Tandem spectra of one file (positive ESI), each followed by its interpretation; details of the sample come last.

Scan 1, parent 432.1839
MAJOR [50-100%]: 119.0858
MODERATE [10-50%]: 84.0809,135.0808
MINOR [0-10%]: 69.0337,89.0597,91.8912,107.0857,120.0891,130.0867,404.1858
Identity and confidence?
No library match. No formula scored well. Low-mass fragments fit 135.0808 C9H11O+, 130.0867 C6H12NO2+, 119.0858 C9H11+, 107.0857 C8H11+, 89.0597 C4H9O2+, 84.0809 C5H10N+, 69.0337 C4H5O+. Possible markers: 84.0809 (lysine or pipecolate immonium). Retention 298 s.

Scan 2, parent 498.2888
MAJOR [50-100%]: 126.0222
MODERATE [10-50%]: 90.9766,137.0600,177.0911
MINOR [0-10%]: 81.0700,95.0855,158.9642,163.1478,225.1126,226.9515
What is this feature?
Assigned ions: 177.0911 C11H13O2+, 137.0600 C8H9O2+, 126.0222 C2H8NO3S+, 81.0700 C6H9+. Ion formula probably C26H44NO6S+. Confidence 0.75. Retention 300 s.

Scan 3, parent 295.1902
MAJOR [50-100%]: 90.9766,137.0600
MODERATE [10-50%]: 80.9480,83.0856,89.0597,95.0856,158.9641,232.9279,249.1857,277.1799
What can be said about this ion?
Composition C17H27O4+; not identified further. Some main peaks are unassigned, so the spectrum may be mixed. Retention 302 s.

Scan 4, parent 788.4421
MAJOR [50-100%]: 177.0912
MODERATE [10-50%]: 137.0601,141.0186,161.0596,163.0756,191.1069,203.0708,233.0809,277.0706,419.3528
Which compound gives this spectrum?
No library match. No formula scored well. Low-mass fragments fit 141.0186 C6H5O4+, 137.0601 C8H9O2+. Retention 302 s.

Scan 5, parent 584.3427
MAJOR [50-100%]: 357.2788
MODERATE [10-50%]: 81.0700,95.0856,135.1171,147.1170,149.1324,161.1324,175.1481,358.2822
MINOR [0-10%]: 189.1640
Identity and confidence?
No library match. No formula scored well. Low-mass fragments fit 161.1324 C12H17+, 149.1324 C11H17+, 147.1170 C11H15+, 135.1171 C10H15+, 95.0856 C7H11+, 81.0700 C6H9+. Retention 302 s.

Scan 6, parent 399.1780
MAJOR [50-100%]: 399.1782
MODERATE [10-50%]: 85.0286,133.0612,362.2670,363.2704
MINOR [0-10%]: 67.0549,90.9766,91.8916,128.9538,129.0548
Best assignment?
Ion formula probably C21H28NaO6+. Another ion of the same compound would help confirm this. Retention 304 s.

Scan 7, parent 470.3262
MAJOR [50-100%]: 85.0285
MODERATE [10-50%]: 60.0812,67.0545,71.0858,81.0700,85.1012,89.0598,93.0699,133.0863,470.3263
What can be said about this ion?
Ion formula probably C29H44NO4+. Confidence 0.80. Retention 314 s.

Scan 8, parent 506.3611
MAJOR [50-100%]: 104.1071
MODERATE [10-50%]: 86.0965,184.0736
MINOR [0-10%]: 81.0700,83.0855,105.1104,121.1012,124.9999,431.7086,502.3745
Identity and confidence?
Probably LPC O-18:2, C26H52NO6P, as [M+H]+. Confidence 0.75. Retention 314 s.

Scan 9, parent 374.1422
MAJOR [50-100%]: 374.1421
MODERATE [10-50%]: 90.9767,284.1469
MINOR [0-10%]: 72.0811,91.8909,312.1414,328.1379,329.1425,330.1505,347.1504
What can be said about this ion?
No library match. No formula scored well. Precursor loses CH2O2 to 328.1379. Low-mass fragments fit 72.0811 C4H10N+. Retention 315 s.

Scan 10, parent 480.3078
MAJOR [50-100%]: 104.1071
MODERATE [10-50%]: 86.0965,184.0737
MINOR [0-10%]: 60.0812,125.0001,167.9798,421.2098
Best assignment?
Fragments: 184.0737 C5H15NO4P+, 125.0001 C2H6O4P+, 104.1071 C5H14NO+, 86.0965 C5H12N+. Tentatively the lipid LPC 15:1 (C23H46NO7P, [M+H]+). Confidence 0.56. Retention 324 s.

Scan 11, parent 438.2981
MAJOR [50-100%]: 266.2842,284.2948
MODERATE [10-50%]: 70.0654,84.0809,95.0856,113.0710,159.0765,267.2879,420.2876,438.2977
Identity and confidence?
Likely formula C21H44NO6P ([M+H]+, ion C21H45NO6P+). Class: Glycerophospholipids. Confidence 0.90. Retention 325 s.
Structure candidates for C21H44NO6P [M+H]+, most likely first: CCCCCCCCCCCCCC=CCC(N)COP(=O)(O)OCC(O)CO (in silico) (9%) | CCCCCCCCCCCCCCC=CNCCOP(=O)(O)OCC(O)CO (in silico) (3%) | other (88%)

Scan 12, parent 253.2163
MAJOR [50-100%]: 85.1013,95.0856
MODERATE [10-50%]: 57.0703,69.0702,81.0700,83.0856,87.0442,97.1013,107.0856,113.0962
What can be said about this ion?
[M+H-H2O]+ of C16H30O3; best candidate, uncertain: 10-keto palmitic acid, CCCCCCC(=O)CCCCCCCCC(=O)O. Confidence 0.55. Retention 331 s.
Structure candidates for C16H30O3 [M+H-H2O]+, most likely first: 10-keto palmitic acid, CCCCCCC(=O)CCCCCCCCC(=O)O (55%) | other (45%)

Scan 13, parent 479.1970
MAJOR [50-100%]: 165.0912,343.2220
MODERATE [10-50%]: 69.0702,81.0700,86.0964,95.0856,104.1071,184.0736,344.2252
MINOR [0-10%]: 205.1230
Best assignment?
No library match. No formula scored well. Low-mass fragments fit 104.1071 C5H14NO+, 95.0856 C7H11+, 86.0964 C5H12N+, 81.0700 C6H9+, 69.0702 C5H9+. Possible markers: 104.1071 (choline). Retention 336 s.

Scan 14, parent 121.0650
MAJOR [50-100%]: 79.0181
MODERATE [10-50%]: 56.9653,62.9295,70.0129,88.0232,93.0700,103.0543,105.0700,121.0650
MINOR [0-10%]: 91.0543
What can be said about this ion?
Peaks explained: 103.0543 C8H7+, 93.0700 C7H9+, 79.0181 C5H3O+. Composition C8H9O+; not identified further. Retention 338 s.

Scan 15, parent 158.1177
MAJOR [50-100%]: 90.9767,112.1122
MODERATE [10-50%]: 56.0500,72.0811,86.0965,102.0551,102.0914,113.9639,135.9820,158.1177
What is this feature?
Fragments: 112.1122 C7H14N+, 86.0965 C5H12N+, 72.0811 C4H10N+. Likely formula C8H15NO2 ([M+H]+, ion C8H16NO2+). Class: Carboxylic acids and derivatives. Confidence 0.87. Retention 345 s.
Structure candidates for C8H15NO2 [M+H]+, most likely first: 2-(ethenylamino)-4-methylpentanoic acid, C=CNC(CC(C)C)C(=O)O (6%) | 2-methyl-4-(2-methylpropyl)-1,3-oxazolidin-5-one, CC(C)CC1NC(C)OC1=O (6%) | other (88%)

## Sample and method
Species: Homo sapiens
Instrument: Q Exactive
Preparation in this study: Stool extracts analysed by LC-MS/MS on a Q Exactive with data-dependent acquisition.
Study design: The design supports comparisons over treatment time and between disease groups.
Run details: clinical group: Crohn's disease; time: week 2; material: feces
Dataset: Untargeted Metabolomics Samples UCSD
